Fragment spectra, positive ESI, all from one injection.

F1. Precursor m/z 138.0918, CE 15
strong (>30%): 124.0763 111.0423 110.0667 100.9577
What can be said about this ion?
Ion formula probably C8H12NO+. Some main peaks are unassigned, so the spectrum may be mixed. Observed at 2.7 min.

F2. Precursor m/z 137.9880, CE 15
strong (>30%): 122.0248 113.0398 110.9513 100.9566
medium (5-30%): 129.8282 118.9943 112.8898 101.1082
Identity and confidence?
Unassigned. Observed at 13.6 min.

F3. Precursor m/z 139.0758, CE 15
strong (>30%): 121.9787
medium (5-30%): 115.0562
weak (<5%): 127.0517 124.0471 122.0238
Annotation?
Ion formula probably C8H11O2+. Some main peaks are unassigned, so the spectrum may be mixed. Observed at 2.5 min.

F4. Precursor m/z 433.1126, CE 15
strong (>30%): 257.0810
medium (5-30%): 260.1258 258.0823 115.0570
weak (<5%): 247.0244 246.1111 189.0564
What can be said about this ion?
Ion formula probably C21H21O10+. (p = 0.84). Observed at 3.1 min.
Assigned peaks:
m/z 189.0564 C11H9O3+
m/z 257.0810 C15H13O4+

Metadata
Instrument: Waters SYNAPT G2-S
